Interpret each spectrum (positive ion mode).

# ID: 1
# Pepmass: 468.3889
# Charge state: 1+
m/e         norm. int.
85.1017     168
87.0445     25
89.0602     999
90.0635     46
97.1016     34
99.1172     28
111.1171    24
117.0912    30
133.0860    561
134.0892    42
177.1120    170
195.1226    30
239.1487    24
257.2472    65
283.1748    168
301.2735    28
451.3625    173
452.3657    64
Ion C24H54NO7+, likely [M+NH4]+ of C24H50O7; structure open. Class: Organooxygen compounds. Confidence 0.82. It comes off at 5.5 min.
Possible structures for C24H50O7 [M+NH4]+ (probability): Hexaethylene glycol monododecyl ether, CCCCCCCCCCCCOCCOCCOCCOCCOCCOCCO, p=38%; CCCCCCCCCCC(C)OCCOCCOCCOCCOCCOCCO (in silico), p=5%; something else, p=57%
Peak assignments: 85.1017 C6H13+; 257.2472 C16H33O2+; 283.1748 C12H27O7+; 451.3625 C24H51O7+

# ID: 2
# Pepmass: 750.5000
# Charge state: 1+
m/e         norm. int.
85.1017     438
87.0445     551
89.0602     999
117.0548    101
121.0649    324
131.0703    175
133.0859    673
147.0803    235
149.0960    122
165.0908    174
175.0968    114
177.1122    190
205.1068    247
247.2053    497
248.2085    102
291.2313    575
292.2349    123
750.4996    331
Tentatively CCCCCCCCCc1ccc(OCCOCCOCCOCCOCCOCCOCCOCCOCCOCCOCCC(=O)O)cc1 or a related isomer (C38H68O13, [M+NH4]+). Confidence 0.51. It comes off at 5.5 min.
Possible structures for C38H68O13 [M+NH4]+ (probability): CCCCCCCCCc1ccc(OCCOCCOCCOCCOCCOCCOCCOCCOCCOCCOCCC(=O)O)cc1, p=28%; CCCCCCCCCc1ccc(OCCOCCOCCOCCOCCOCCOCCOCCOCCOCCOCC(=O)OC)cc1, p=6%; something else, p=66%
Peak assignments: 85.1017 C6H13+; 87.0445 C4H7O2+; 89.0602 C4H9O2+; 117.0548 C5H9O3+; 121.0649 C8H9O+; 131.0703 C6H11O3+; 147.0803 C10H11O+; 149.0960 C10H13O+; 165.0908 C10H13O2+; 175.0968 C8H15O4+; 205.1068 C9H17O5+; 247.2053 C17H27O+; 291.2313 C19H31O2+; 750.4996 C38H72NO13+ precursor

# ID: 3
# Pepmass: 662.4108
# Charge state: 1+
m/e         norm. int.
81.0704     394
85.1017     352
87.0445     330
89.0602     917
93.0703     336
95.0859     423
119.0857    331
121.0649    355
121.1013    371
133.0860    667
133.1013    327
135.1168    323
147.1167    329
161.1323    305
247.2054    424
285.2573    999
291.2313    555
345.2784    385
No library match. Ranked ion formulas (unconfirmed): C33H60NO12+ (96% of fragment height). Top candidate: [M+NH4]+ of C33H56O12. Under C33H60NO12+: fragment formulas: 345.2784 C23H37O2+, 291.2313 C19H31O2+, 285.2573 C21H33+, 247.2054 C17H27O+, 161.1323 C12H17+, 147.1167 C11H15+, 135.1168 C10H15+, 121.1013 C9H13+, 121.0649 C8H9O+, 119.0857 C9H11+, 95.0859 C7H11+, 93.0703 C7H9+, 89.0602 C4H9O2+, 87.0445 C4H7O2+, 85.1017 C6H13+, 81.0704 C6H9+. It comes off at 5.5 min.

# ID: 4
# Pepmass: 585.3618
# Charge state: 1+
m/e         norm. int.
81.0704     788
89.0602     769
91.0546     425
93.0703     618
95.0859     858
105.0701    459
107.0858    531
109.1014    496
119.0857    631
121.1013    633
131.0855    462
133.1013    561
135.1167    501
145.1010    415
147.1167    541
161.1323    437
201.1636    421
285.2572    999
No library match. Ranked ion formulas (unconfirmed): C31H53O10+ (100% of fragment height). By mass alone: 161.1323 C12H17+, 147.1167 C11H15+, 145.1010 C11H13+, 135.1167 C10H15+, 131.0855 C10H11+, 121.1013 C9H13+, 119.0857 C9H11+, 109.1014 C8H13+, 107.0858 C8H11+, 105.0701 C8H9+, 95.0859 C7H11+, 93.0703 C7H9+, 91.0546 C7H7+, 89.0602 C4H9O2+, 81.0704 C6H9+. It comes off at 5.5 min.

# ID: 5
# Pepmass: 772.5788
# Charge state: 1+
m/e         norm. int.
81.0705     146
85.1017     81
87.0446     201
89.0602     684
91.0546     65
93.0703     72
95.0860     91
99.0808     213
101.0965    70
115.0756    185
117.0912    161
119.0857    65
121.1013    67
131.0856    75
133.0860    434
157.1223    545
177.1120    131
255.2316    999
Ion formula probably C39H82NO13+. This ion alone may not settle the call. Confidence 0.77. It comes off at 5.5 min.
Peak assignments: 81.0705 C6H9+; 85.1017 C6H13+; 87.0446 C4H7O2+; 89.0602 C4H9O2+; 91.0546 C7H7+; 93.0703 C7H9+; 95.0860 C7H11+; 99.0808 C6H11O+; 101.0965 C6H13O+; 115.0756 C6H11O2+; 117.0912 C6H13O2+; 119.0857 C9H11+; 121.1013 C9H13+; 131.0856 C10H11+; 157.1223 C9H17O2+; 255.2316 C16H31O2+

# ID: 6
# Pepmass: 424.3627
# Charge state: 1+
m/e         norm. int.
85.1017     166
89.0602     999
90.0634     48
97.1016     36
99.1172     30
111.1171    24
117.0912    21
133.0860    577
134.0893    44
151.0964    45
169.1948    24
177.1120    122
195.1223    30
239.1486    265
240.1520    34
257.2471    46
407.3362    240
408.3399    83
Likely Laureth-5, CCCCCCCCCCCCOCCOCCOCCOCCOCCO or a close isomer (C22H46O6, [M+NH4]+). Class: Organooxygen compounds. Confidence 0.82. It comes off at 5.5 min.
Possible structures for C22H46O6 [M+NH4]+ (probability): Laureth-5, CCCCCCCCCCCCOCCOCCOCCOCCOCCO, p=82%; something else, p=18%
Peak assignments: 85.1017 C6H13+; 151.0964 C6H15O4+; 239.1486 C10H23O6+; 407.3362 C22H47O6+

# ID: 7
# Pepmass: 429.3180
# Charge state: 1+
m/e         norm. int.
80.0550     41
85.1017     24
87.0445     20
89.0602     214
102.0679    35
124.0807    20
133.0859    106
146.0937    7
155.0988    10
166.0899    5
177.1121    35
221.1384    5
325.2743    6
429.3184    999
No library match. Ranked ion formulas (unconfirmed): C22H46NaO6+ (77% of fragment height). By mass alone: 89.0602 C4H9O2+, 87.0445 C4H7O2+, 85.1017 C6H13+. It comes off at 5.5 min.

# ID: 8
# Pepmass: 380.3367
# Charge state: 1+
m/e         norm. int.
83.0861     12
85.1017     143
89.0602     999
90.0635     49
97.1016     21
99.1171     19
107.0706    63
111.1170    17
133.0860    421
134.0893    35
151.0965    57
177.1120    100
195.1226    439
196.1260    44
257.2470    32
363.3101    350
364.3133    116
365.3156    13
Likely 3,6,9,12-Tetraoxatetracosan-1-ol, CCCCCCCCCCCCOCCOCCOCCOCCO or a close isomer (C20H42O5, [M+NH4]+). Class: Organooxygen compounds. Confidence 0.82. It comes off at 5.5 min.
Possible structures for C20H42O5 [M+NH4]+ (probability): 3,6,9,12-Tetraoxatetracosan-1-ol, CCCCCCCCCCCCOCCOCCOCCOCCO, p=82%; 2-[2-[2-[2-(3-methylundecoxy)ethoxy]ethoxy]ethoxy]ethanol, CCCCCCCCC(C)CCOCCOCCOCCOCCO, p=6%; something else, p=12%
Peak assignments: 85.1017 C6H13+; 107.0706 C4H11O3+; 151.0965 C6H15O4+; 195.1226 C8H19O5+; 363.3101 C20H43O5+

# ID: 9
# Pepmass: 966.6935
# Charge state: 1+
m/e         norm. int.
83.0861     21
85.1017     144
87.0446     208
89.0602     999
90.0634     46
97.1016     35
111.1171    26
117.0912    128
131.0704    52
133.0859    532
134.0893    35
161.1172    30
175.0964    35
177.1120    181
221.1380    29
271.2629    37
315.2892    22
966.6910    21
Tentatively CCCCCCCCCCCCCOCCOCCOCCOCCOCCOCCOCCOCCOCCOCCOCCOCCOCCOCCOCCOCCOCCO or a related isomer (C47H96O18, [M+NH4]+). Confidence 0.51. It comes off at 5.5 min.
Possible structures for C47H96O18 [M+NH4]+ (probability): CCCCCCCCCCCCCOCCOCCOCCOCCOCCOCCOCCOCCOCCOCCOCCOCCOCCOCCOCCOCCOCCO, p=30%; CC(C)CCCCCCCCCCOCCOCCOCCOCCOCCOCCOCCOCCOCCOCCOCCOCCOCCOCCOCCOCCOCCO, p=11%; something else, p=59%
Peak assignments: 85.1017 C6H13+; 87.0446 C4H7O2+; 89.0602 C4H9O2+; 117.0912 C6H13O2+; 131.0704 C6H11O3+; 966.6910 C47H100NO18+ precursor

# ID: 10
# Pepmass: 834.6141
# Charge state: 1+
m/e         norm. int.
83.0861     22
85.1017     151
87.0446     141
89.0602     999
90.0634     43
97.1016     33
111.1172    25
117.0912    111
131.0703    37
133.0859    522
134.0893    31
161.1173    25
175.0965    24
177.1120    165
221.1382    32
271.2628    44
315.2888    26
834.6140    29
Tentatively CCCCCCCCCCCCCOCCOCCOCCOCCOCCOCCOCCOCCOCCOCCOCCOCCOCCOCCO or a related isomer (C41H84O15, [M+NH4]+). Class: Organooxygen compounds. Confidence 0.51. It comes off at 5.5 min.
Possible structures for C41H84O15 [M+NH4]+ (probability): CCCCCCCCCCCCCOCCOCCOCCOCCOCCOCCOCCOCCOCCOCCOCCOCCOCCOCCO, p=37%; CC(C)CCCCCCCCCCOCCOCCOCCOCCOCCOCCOCCOCCOCCOCCOCCOCCOCCOCCO, p=5%; something else, p=58%
Peak assignments: 85.1017 C6H13+; 87.0446 C4H7O2+; 89.0602 C4H9O2+; 117.0912 C6H13O2+; 271.2628 C17H35O2+; 834.6140 C41H88NO15+ precursor

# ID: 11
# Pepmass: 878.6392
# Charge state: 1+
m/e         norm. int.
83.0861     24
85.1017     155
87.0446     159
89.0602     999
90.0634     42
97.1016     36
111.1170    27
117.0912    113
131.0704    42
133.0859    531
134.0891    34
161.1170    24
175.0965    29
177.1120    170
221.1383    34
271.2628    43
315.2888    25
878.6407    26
Ion C43H92NO16+, likely [M+NH4]+ of C43H88O16; structure open. Confidence 0.71. It comes off at 5.5 min.
Possible structures for C43H88O16 [M+NH4]+ (probability): CCCCCCCCCCCCCOCCOCCOCCOCCOCCOCCOCCOCCOCCOCCOCCOCCOCCOCCOCCO, p=36%; CC(C)CCCCCCCCCCOCCOCCOCCOCCOCCOCCOCCOCCOCCOCCOCCOCCOCCOCCOCCO, p=7%; something else, p=57%
Peak assignments: 85.1017 C6H13+; 87.0446 C4H7O2+; 89.0602 C4H9O2+; 117.0912 C6H13O2+; 131.0704 C6H11O3+; 271.2628 C17H35O2+; 878.6407 C43H92NO16+ precursor

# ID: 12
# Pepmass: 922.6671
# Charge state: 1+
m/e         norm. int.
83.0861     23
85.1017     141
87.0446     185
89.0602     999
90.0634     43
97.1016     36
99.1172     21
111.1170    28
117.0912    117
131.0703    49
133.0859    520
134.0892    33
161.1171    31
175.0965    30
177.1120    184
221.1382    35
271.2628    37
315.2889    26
Ion C45H96NO17+, likely [M+NH4]+ of C45H92O17; structure open. Class: Organooxygen compounds. Confidence 0.86. It comes off at 5.5 min.
Possible structures for C45H92O17 [M+NH4]+ (probability): CCCCCCCCCCCCCOCCOCCOCCOCCOCCOCCOCCOCCOCCOCCOCCOCCOCCOCCOCCOCCO, p=41%; CC(C)CCCCCCCCCCOCCOCCOCCOCCOCCOCCOCCOCCOCCOCCOCCOCCOCCOCCOCCOCCO, p=3%; something else, p=56%
Peak assignments: 85.1017 C6H13+; 87.0446 C4H7O2+; 89.0602 C4H9O2+; 117.0912 C6H13O2+; 131.0703 C6H11O3+

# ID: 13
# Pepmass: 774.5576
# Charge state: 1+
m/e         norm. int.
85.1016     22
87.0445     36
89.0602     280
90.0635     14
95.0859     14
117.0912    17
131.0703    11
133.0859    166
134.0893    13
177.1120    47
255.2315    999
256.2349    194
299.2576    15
Likely CCCCCCCCCCCCCC(=O)OCCOCCOCCOCCOCCOCCOCCOCCOCCOCCOCCOCCO or a close isomer (C38H76O14, [M+NH4]+). Confidence 0.71. It comes off at 5.5 min.
Possible structures for C38H76O14 [M+NH4]+ (probability): CCCCCCCCCCCCCC(=O)OCCOCCOCCOCCOCCOCCOCCOCCOCCOCCOCCOCCO, p=71%; something else, p=29%
Peak assignments: 89.0602 C4H9O2+; 255.2315 C16H31O2+

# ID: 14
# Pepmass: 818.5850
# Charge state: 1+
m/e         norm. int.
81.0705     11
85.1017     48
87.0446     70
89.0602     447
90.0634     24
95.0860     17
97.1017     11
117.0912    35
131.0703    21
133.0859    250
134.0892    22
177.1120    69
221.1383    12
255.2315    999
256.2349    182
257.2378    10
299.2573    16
Likely CCCCCCCCCCCCCC(=O)OCCOCCOCCOCCOCCOCCOCCOCCOCCOCCOCCOCCOCCO or a close isomer (C40H80O15, [M+NH4]+). Class: Fatty Acyls. Confidence 0.76. It comes off at 5.5 min.
Possible structures for C40H80O15 [M+NH4]+ (probability): CCCCCCCCCCCCCC(=O)OCCOCCOCCOCCOCCOCCOCCOCCOCCOCCOCCOCCOCCO, p=76%; something else, p=24%
Peak assignments: 85.1017 C6H13+; 87.0446 C4H7O2+; 89.0602 C4H9O2+; 255.2315 C16H31O2+

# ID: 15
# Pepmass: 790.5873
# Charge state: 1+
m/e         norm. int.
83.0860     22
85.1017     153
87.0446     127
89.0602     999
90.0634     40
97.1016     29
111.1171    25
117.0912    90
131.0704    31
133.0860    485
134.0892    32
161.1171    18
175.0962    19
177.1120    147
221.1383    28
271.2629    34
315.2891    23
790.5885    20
Ion C39H84NO14+, likely [M+NH4]+ of C39H80O14; structure open. Confidence 0.84. It comes off at 5.5 min.
Possible structures for C39H80O14 [M+NH4]+ (probability): CCCCCCCCCCCCCOCCOCCOCCOCCOCCOCCOCCOCCOCCOCCOCCOCCOCCO, p=45%; CC(C)CCCCCCCCCCOCCOCCOCCOCCOCCOCCOCCOCCOCCOCCOCCOCCOCCO, p=5%; something else, p=50%
Peak assignments: 85.1017 C6H13+; 87.0446 C4H7O2+; 89.0602 C4H9O2+; 117.0912 C6H13O2+; 790.5885 C39H84NO14+ precursor

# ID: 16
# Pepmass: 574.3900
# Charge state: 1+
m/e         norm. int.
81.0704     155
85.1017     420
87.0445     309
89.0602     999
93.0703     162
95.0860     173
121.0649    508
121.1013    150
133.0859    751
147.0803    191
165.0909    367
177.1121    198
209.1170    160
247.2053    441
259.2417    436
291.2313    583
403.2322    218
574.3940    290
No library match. Formula: undetermined. By mass alone: 121.1013 C9H13+, 95.0860 C7H11+, 93.0703 C7H9+, 89.0602 C4H9O2+, 87.0445 C4H7O2+, 85.1017 C6H13+, 81.0704 C6H9+. It comes off at 5.5 min.

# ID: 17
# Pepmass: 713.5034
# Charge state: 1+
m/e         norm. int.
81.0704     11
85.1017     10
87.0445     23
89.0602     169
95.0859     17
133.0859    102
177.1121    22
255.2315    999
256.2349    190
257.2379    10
Likely CCCCCCCCCCCCCC(=O)OCCOCCOCCOCCOCCOCCOCCOCCOCCOCCOCCO or a close isomer (C36H72O13, [M+H]+). Confidence 0.72. It comes off at 5.5 min.
Possible structures for C36H72O13 [M+H]+ (probability): CCCCCCCCCCCCCC(=O)OCCOCCOCCOCCOCCOCCOCCOCCOCCOCCOCCO, p=72%; something else, p=28%
Peak assignments: 89.0602 C4H9O2+; 255.2315 C16H31O2+

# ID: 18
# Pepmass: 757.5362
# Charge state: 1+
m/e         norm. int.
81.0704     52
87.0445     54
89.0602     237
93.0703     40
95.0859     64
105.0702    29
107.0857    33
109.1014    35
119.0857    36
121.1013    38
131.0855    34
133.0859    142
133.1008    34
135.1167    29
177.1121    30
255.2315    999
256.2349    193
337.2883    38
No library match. Ranked ion formulas (unconfirmed): C42H78O9P+ (92% of fragment height). By mass alone: 95.0859 C7H11+, 89.0602 C4H9O2+, 87.0445 C4H7O2+, 81.0704 C6H9+. It comes off at 5.5 min.

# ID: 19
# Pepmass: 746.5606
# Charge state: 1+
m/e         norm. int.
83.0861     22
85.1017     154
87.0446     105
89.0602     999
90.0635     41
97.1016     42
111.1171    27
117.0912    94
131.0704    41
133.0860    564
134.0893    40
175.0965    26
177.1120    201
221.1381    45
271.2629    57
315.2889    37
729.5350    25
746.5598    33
Tentatively CCCCCCCCCCCCCOCCOCCOCCOCCOCCOCCOCCOCCOCCOCCOCCOCCO or a related isomer (C37H76O13, [M+NH4]+). Confidence 0.51. It comes off at 5.6 min.
Possible structures for C37H76O13 [M+NH4]+ (probability): CCCCCCCCCCCCCOCCOCCOCCOCCOCCOCCOCCOCCOCCOCCOCCOCCO, p=37%; CC(C)CCCCCCCCCCOCCOCCOCCOCCOCCOCCOCCOCCOCCOCCOCCOCCO, p=4%; something else, p=59%
Peak assignments: 85.1017 C6H13+; 87.0446 C4H7O2+; 89.0602 C4H9O2+; 97.1016 C7H13+; 117.0912 C6H13O2+; 131.0704 C6H11O3+; 221.1381 C10H21O5+; 271.2629 C17H35O2+; 746.5598 C37H80NO13+ precursor

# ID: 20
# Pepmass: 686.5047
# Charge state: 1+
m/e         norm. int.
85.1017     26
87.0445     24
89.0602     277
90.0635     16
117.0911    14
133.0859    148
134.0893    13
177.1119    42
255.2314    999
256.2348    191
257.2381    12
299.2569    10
Tentatively CCCCCCCCCCCCCC(=O)OCCOCCOCCOCCOCCOCCOCCOCCOCCOCCO or a related isomer (C34H68O12, [M+NH4]+). Class: Fatty Acyls. Confidence 0.63. It comes off at 5.6 min.
Possible structures for C34H68O12 [M+NH4]+ (probability): CCCCCCCCCCCCCC(=O)OCCOCCOCCOCCOCCOCCOCCOCCOCCOCCO, p=63%; something else, p=37%
Peak assignments: 89.0602 C4H9O2+; 255.2314 C16H31O2+

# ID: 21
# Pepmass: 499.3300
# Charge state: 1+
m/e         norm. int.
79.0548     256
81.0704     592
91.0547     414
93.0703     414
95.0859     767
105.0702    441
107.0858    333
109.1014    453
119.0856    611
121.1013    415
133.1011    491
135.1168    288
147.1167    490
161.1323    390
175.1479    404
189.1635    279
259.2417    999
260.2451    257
Ion formula probably C27H47O8+. Confidence 0.56. It comes off at 5.6 min.
Peak assignments: 79.0548 C6H7+; 81.0704 C6H9+; 91.0547 C7H7+; 93.0703 C7H9+; 95.0859 C7H11+; 105.0702 C8H9+; 107.0858 C8H11+; 109.1014 C8H13+; 119.0856 C9H11+; 121.1013 C9H13+; 135.1168 C10H15+; 147.1167 C11H15+; 161.1323 C12H17+; 175.1479 C13H19+; 189.1635 C14H21+; 259.2417 C19H31+

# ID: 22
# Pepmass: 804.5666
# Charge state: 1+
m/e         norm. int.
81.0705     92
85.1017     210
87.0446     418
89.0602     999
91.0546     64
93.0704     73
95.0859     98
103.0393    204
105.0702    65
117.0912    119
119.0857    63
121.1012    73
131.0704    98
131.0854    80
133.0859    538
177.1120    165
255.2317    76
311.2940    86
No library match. Formula: undetermined. By mass alone: 131.0854 C10H11+, 121.1012 C9H13+, 119.0857 C9H11+, 117.0912 C6H13O2+, 105.0702 C8H9+, 103.0393 C4H7O3+, 95.0859 C7H11+, 93.0704 C7H9+, 91.0546 C7H7+, 89.0602 C4H9O2+, 87.0446 C4H7O2+, 85.1017 C6H13+, 81.0705 C6H9+. It comes off at 5.6 min.

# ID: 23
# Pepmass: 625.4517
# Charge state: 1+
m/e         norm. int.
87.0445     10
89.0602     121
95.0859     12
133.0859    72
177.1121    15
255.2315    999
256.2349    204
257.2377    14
Likely CCCCCCCCCCCCCC(=O)OCCOCCOCCOCCOCCOCCOCCOCCOCCO or a close isomer (C32H64O11, [M+H]+). Confidence 0.72. It comes off at 5.6 min.
Possible structures for C32H64O11 [M+H]+ (probability): CCCCCCCCCCCCCC(=O)OCCOCCOCCOCCOCCOCCOCCOCCOCCO, p=72%; something else, p=28%
Peak assignments: 89.0602 C4H9O2+; 255.2315 C16H31O2+

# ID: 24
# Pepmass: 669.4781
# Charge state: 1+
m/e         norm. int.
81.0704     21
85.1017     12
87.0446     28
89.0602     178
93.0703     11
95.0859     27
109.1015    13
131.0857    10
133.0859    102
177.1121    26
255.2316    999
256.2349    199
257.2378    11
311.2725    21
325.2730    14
Ion formula probably C34H69O12+. This ion alone may not settle the call. Confidence 0.78. It comes off at 5.6 min.
Peak assignments: 89.0602 C4H9O2+; 255.2316 C16H31O2+

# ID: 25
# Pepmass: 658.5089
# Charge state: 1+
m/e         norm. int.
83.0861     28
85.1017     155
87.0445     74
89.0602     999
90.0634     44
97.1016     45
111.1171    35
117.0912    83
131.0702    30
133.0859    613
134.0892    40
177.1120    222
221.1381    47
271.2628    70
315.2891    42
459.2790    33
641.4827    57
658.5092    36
Tentatively C13-Alcohol-10-ethoxylate, CCCCCCCCCCCCCOCCOCCOCCOCCOCCOCCOCCOCCOCCOCCO or a related isomer (C33H68O11, [M+NH4]+). Class: Organooxygen compounds. Confidence 0.52. It comes off at 5.6 min.
Possible structures for C33H68O11 [M+NH4]+ (probability): C13-Alcohol-10-ethoxylate, CCCCCCCCCCCCCOCCOCCOCCOCCOCCOCCOCCOCCOCCOCCO, p=41%; CC(C)CCCCCCCCCCOCCOCCOCCOCCOCCOCCOCCOCCOCCOCCO, p=5%; something else, p=54%
Peak assignments: 85.1017 C6H13+; 87.0445 C4H7O2+; 89.0602 C4H9O2+; 97.1016 C7H13+; 117.0912 C6H13O2+; 221.1381 C10H21O5+; 271.2628 C17H35O2+; 315.2891 C19H39O3+; 641.4827 C33H69O11+; 658.5092 C33H72NO11+ precursor

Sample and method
Source: Homo sapiens
Mass spectrometer: Q Exactive
Preparation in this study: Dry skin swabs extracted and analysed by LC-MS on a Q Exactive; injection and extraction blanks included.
Material: skin swab, left hip (dry swab)
Clinical group: pre rupture
Time: 4 days since placement
Title: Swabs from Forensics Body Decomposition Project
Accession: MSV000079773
